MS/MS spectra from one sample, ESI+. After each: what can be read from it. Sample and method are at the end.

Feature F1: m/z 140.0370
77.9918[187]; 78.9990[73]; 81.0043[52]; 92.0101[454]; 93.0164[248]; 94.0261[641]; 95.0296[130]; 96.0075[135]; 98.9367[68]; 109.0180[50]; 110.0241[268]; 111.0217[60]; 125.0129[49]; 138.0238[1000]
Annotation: No annotation. Retention 14 s.

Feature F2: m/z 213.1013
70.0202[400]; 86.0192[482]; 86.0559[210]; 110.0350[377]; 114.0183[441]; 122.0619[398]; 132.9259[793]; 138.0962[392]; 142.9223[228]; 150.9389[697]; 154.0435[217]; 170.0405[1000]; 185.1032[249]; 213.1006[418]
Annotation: Unassigned. Retention 44 s.

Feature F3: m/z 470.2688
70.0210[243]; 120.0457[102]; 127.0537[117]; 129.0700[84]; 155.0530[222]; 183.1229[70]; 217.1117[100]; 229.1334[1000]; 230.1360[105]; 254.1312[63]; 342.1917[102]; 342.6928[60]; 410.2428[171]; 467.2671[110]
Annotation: By mass alone: 129.0700 C10H9+, 127.0537 C10H7+. Retention 188 s.

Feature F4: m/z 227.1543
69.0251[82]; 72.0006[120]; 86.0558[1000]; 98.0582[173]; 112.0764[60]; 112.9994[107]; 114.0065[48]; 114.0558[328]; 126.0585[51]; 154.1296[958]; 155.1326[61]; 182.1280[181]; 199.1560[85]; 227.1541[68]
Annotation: No annotation. Retention 193 s.

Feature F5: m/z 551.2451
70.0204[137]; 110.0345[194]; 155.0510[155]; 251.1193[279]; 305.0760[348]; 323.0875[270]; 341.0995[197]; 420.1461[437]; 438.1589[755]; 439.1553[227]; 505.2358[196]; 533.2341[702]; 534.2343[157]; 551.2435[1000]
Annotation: Mass differences fit H2O to 533.2341. By mass alone: 110.0345 C4H4N3O+. Retention 215 s.

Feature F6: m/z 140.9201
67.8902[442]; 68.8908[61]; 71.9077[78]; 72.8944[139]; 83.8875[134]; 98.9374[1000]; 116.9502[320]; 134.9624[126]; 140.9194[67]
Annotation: Likely inorganic or metal-containing ion. Confidence 0.80. Retention 585 s.

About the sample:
Organism or sample type: Paenibacillus
Mass spectrometer: impact HD
Preparation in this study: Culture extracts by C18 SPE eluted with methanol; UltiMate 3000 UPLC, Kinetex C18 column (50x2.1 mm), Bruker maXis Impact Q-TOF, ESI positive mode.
Medium: BHI
Material: bacterial culture extract
Treatment: coffee extract
Time: 96 h
Title: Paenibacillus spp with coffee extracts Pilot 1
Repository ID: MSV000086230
